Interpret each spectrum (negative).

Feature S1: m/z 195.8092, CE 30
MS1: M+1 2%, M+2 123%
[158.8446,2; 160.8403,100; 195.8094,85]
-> Reads as inorganic or metal-containing ion. (p = 0.80). It comes off at 233 s.

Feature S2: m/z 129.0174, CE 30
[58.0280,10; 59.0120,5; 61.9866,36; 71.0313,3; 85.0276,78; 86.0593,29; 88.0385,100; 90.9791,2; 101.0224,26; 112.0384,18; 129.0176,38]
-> Neutral losses: CO2 to 85.0276. No formula scored well. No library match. The spectrum may be mixed. It comes off at 231 s.

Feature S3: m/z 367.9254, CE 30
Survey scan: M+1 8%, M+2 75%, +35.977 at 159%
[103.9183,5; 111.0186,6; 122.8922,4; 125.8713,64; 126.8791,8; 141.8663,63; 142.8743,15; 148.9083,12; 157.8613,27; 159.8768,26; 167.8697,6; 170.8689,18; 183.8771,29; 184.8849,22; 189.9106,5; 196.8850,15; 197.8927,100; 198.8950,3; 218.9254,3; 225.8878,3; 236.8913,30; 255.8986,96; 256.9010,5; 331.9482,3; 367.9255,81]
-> Reads as inorganic or metal-containing ion. (p = 0.80). It comes off at 230 s.

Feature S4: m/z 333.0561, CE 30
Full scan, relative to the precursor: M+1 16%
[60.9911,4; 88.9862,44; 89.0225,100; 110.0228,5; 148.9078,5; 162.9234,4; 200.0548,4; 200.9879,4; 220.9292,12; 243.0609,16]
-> No formula scored well. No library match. It comes off at 229 s.

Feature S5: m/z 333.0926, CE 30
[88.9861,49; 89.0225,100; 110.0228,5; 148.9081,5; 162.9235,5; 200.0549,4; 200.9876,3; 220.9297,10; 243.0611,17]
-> Ion formula C12H17N2O9-; adduct and structure open. This scan alone may not settle the call. Some main peaks are unassigned, so the spectrum may be mixed. The spectrum may be mixed. It comes off at 231 s.

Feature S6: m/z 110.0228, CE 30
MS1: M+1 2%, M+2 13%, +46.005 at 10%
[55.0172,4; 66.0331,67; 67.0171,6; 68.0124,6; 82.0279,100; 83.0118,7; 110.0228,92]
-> Neutral losses: CO to 82.0279, CO2 to 66.0331. No formula scored well. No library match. It comes off at 232 s.

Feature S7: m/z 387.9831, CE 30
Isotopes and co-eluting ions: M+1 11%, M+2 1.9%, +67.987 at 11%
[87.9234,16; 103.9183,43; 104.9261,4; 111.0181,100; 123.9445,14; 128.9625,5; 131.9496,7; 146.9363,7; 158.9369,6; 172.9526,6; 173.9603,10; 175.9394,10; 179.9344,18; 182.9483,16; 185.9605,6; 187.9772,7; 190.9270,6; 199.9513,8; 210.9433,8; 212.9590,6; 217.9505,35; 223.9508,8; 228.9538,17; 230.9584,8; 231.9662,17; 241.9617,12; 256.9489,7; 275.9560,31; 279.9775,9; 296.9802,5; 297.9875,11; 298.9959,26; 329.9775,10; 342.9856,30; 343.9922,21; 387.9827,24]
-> Reads as inorganic or metal-containing ion. (p = 0.80). It comes off at 232 s.

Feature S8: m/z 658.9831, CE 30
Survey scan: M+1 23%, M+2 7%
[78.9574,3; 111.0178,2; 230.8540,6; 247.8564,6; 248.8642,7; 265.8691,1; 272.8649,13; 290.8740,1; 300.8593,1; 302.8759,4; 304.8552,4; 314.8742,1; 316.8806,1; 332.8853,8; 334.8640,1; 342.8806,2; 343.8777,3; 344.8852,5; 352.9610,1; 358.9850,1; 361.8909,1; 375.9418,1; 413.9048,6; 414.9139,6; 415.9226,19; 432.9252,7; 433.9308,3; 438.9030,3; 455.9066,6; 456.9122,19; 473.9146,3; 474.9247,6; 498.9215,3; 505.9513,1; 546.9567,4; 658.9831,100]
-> Reads as inorganic or metal-containing ion. (p = 0.80). It comes off at 229 s.

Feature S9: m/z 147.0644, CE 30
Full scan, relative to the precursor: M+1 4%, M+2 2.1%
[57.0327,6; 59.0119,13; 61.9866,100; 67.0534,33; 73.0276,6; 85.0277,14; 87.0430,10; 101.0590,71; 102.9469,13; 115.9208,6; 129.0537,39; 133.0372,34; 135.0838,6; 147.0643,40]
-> Neutral losses: H2O to 129.0537, CH2O2 to 101.0590, C2H4O2 to 87.0430. No formula scored well. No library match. It comes off at 227 s.

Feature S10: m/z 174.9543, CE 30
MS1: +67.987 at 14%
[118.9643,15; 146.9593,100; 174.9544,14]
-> Likely calcium adduct ion: CaC3H3O6-. (p = 0.89). It comes off at 232 s.

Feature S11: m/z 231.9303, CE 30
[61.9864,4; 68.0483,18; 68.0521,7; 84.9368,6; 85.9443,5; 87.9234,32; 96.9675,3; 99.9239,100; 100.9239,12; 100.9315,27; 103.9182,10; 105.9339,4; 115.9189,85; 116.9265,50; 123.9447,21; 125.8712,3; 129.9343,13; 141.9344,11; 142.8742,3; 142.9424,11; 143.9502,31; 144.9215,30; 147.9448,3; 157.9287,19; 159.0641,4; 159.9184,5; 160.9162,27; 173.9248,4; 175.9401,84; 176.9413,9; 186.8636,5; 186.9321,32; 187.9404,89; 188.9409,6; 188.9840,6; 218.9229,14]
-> Reads as inorganic or metal-containing ion. (p = 0.80). It comes off at 230 s.

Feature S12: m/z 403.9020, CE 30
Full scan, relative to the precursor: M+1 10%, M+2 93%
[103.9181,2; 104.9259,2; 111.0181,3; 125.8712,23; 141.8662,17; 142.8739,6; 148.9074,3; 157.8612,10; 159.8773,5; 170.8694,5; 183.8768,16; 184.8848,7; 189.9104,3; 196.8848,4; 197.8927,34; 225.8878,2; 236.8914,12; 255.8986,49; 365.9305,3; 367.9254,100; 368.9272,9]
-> Reads as inorganic or metal-containing ion. (p = 0.80). It comes off at 229 s.

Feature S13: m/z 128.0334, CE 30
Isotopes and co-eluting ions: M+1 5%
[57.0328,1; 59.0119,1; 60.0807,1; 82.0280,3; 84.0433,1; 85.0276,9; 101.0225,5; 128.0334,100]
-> Neutral losses: HCN to 101.0225, HNCO to 85.0276, CH2O2 to 82.0280. No formula scored well. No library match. It comes off at 233 s.

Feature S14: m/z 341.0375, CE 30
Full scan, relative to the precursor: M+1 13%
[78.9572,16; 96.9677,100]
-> C9H14N2O10P-; most likely C9H15N2O10P as [M-H]-. No structure assigned. Some main peaks are unassigned, so the spectrum may be mixed. It comes off at 231 s.

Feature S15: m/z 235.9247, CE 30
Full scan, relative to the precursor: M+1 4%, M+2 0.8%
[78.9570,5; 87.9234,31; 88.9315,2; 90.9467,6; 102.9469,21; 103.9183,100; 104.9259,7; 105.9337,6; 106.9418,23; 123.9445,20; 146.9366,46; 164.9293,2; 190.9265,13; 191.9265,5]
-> Reads as inorganic or metal-containing ion. (p = 0.80). It comes off at 230 s.

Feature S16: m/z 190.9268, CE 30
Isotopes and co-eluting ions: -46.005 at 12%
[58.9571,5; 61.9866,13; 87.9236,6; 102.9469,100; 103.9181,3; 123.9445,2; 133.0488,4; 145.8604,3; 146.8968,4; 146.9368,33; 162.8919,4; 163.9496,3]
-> Reads as inorganic or metal-containing ion. (p = 0.80). It comes off at 231 s.

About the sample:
Species: Homo sapiens
Study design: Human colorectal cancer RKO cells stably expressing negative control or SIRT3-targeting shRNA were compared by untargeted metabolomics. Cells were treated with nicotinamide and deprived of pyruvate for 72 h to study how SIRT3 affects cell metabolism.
This injection: material: colorectal cancer cells; strain: RKO; method: negative mode, HSS T3 reversed phase; treatment: nicotinamide 10 mM for 6 h, then pyruvate deprivation; time: 72 h pyruvate deprivation; genotype: wild type (negative control shRNA)
Dataset: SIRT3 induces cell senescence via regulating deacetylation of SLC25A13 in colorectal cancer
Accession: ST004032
